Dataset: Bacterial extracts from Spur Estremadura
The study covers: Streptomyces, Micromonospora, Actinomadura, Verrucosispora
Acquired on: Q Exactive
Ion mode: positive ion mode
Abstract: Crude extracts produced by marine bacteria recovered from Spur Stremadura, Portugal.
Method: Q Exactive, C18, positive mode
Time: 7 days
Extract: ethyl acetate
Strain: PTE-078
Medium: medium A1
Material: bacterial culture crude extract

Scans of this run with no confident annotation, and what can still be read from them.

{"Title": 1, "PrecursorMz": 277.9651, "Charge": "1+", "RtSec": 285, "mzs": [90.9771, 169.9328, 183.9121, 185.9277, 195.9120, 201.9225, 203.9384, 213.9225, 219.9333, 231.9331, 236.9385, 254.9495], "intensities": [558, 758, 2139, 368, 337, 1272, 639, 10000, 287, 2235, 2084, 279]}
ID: Reads as inorganic or metal-containing ion.

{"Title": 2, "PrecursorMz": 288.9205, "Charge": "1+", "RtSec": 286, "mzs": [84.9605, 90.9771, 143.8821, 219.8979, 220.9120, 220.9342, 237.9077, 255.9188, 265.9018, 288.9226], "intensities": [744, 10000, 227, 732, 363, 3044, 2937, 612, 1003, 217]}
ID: Reads as inorganic or metal-containing ion.

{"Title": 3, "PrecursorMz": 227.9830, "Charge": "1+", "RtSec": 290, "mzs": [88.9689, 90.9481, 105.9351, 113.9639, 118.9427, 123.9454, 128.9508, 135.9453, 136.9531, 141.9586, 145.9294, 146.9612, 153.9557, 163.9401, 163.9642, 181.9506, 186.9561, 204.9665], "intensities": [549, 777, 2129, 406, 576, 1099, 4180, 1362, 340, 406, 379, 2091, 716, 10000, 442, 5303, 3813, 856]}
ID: Reads as inorganic or metal-containing ion.

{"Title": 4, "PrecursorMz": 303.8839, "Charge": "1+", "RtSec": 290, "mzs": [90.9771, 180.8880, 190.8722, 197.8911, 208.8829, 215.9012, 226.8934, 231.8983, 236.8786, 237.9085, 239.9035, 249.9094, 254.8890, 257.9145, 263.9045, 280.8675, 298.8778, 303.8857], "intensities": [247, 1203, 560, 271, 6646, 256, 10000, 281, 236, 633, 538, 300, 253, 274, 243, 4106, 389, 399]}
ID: Reads as inorganic or metal-containing ion.

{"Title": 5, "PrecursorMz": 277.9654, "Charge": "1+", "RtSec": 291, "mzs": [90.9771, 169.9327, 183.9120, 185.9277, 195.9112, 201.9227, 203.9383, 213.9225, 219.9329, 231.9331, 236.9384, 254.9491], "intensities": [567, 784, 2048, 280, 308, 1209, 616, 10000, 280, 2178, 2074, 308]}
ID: Reads as inorganic or metal-containing ion.

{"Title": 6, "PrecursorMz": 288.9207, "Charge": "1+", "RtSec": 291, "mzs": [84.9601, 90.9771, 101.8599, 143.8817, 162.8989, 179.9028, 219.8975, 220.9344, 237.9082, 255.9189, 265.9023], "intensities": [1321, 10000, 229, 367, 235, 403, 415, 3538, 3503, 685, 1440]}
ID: Reads as inorganic or metal-containing ion.

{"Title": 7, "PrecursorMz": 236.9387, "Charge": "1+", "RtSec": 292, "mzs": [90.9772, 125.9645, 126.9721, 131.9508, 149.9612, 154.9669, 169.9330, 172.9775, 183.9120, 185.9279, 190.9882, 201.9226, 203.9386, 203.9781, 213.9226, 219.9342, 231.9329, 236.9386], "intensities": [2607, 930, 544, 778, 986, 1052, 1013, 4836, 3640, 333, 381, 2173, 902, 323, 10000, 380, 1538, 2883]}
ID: Reads as inorganic or metal-containing ion.

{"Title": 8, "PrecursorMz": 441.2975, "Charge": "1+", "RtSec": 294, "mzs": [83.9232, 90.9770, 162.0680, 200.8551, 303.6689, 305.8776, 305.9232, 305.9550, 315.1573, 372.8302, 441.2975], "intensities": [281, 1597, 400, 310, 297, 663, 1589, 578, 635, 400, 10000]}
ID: Best ion formula, uncertain: C26H42NaO4+. This scan alone may not settle the call.

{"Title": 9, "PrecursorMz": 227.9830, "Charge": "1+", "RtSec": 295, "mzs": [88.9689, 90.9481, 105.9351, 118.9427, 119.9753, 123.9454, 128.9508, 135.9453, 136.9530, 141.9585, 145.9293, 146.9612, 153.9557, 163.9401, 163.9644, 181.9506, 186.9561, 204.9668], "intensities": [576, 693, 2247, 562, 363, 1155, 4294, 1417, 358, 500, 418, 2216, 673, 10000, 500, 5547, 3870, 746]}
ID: Reads as inorganic or metal-containing ion.

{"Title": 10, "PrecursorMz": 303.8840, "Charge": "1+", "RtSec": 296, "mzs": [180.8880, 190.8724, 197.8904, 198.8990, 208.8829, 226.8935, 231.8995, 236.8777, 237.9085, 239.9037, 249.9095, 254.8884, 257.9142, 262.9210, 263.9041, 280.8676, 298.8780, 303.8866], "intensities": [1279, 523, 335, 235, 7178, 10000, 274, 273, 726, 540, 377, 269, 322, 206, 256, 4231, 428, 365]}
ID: Reads as inorganic or metal-containing ion.

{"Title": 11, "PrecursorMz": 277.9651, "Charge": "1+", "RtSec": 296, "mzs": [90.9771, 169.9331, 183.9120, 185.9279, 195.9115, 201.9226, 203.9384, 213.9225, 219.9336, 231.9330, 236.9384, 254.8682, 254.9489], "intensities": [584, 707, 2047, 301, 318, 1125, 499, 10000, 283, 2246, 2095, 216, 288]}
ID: Reads as inorganic or metal-containing ion.

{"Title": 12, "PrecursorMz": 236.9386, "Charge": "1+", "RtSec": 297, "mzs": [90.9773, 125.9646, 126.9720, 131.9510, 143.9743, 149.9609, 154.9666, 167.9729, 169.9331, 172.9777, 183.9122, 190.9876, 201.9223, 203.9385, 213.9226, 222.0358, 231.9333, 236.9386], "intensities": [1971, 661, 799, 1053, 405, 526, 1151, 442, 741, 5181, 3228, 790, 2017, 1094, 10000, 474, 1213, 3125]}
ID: Reads as inorganic or metal-containing ion.

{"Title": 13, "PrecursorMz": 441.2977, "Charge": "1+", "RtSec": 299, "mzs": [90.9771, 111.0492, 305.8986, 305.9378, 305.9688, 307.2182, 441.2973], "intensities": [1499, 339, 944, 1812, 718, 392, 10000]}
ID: Best ion formula, uncertain: C26H42NaO4+. This scan alone may not settle the call.

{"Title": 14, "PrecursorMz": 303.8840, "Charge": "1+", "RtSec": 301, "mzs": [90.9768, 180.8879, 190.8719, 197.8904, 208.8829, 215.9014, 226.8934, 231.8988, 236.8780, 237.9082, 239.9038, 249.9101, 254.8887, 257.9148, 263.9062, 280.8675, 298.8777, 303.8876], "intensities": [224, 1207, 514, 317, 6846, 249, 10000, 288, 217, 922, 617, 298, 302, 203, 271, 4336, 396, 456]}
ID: Reads as inorganic or metal-containing ion.

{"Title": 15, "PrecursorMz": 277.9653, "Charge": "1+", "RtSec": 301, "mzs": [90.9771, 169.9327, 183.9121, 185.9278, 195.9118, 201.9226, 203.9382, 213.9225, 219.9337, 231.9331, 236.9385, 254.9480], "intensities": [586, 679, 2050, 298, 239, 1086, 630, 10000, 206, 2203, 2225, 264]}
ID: Reads as inorganic or metal-containing ion.

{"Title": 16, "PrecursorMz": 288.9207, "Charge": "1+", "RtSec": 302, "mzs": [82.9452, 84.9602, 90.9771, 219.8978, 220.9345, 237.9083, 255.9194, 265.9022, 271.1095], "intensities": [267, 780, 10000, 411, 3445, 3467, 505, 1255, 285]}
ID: Reads as inorganic or metal-containing ion.

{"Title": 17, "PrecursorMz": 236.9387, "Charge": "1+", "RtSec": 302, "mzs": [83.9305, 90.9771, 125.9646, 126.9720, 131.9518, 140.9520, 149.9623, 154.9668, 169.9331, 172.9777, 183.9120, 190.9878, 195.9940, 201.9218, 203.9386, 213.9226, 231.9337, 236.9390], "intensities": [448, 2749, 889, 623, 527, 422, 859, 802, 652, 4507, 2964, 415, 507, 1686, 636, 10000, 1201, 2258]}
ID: Reads as inorganic or metal-containing ion.

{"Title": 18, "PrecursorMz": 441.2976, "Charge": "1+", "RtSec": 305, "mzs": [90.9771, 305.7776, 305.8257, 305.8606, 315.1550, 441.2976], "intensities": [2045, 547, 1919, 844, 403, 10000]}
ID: Best ion formula, uncertain: C26H42NaO4+. This scan alone may not settle the call.

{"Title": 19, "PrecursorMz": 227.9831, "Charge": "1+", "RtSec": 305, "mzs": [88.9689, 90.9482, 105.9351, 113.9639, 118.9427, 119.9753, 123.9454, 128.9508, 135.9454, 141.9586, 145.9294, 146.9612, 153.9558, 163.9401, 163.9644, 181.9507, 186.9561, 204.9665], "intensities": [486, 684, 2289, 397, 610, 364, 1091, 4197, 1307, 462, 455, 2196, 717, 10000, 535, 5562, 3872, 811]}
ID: Reads as inorganic or metal-containing ion.

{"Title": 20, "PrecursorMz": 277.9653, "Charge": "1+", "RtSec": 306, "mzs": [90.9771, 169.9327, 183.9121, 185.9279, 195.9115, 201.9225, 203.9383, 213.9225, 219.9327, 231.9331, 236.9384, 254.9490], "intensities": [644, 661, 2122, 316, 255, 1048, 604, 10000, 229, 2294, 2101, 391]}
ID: Reads as inorganic or metal-containing ion.

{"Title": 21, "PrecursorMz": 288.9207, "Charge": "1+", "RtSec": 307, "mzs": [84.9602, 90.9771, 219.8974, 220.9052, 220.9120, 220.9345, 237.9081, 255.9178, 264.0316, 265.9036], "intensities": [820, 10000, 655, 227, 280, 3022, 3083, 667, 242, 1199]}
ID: Reads as inorganic or metal-containing ion.

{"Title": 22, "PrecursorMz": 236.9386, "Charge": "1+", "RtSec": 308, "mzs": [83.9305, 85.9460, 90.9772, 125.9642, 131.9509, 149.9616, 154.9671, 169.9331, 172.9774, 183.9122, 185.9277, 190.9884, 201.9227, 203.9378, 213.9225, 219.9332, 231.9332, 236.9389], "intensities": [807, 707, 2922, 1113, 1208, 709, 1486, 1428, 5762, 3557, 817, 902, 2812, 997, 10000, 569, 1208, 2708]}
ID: Reads as inorganic or metal-containing ion.

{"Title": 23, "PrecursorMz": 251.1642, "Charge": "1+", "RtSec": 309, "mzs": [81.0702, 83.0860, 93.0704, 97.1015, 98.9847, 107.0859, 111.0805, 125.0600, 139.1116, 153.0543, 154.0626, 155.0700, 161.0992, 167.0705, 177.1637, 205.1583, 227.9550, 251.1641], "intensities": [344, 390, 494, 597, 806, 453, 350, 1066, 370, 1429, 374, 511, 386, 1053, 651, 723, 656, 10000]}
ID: C15H23O3+; most likely C15H22O3 as [M+H]+. No structure assigned.
Peak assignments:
  m/z 81.0702 C6H9+ loss of C9H14O3
  m/z 83.0860 C6H11+ loss of C9H12O3
  m/z 93.0704 C7H9+ loss of C8H14O3
  m/z 97.1015 C7H13+ loss of C8H10O3
  m/z 107.0859 C8H11+ loss of C7H12O3
  m/z 111.0805 C7H11O+ loss of C8H12O2
  m/z 125.0600 C7H9O2+ loss of C8H14O
  m/z 139.1116 C9H15O+ loss of C6H8O2
  m/z 153.0543 C8H9O3+ loss of C7H14
  m/z 154.0626 C8H10O3+•
  m/z 155.0700 C8H11O3+ loss of C7H12
  m/z 167.0705 C9H11O3+ loss of C6H12
  m/z 177.1637 C13H21+ loss of C2H2O3
  m/z 205.1583 C14H21O+ loss of CH2O2
  m/z 251.1641 C15H23O3+ precursor

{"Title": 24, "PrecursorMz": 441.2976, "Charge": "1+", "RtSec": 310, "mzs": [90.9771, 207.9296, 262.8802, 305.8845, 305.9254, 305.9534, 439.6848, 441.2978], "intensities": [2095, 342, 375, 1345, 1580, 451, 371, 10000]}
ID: Best ion formula, uncertain: C26H42NaO4+. This scan alone may not settle the call.

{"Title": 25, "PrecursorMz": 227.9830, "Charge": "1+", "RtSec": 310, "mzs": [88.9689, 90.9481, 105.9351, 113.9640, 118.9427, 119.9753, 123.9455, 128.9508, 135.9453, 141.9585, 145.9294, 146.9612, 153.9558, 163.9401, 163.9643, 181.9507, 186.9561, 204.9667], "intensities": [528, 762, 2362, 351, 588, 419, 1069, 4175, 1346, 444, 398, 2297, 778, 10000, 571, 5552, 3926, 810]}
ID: Reads as inorganic or metal-containing ion.
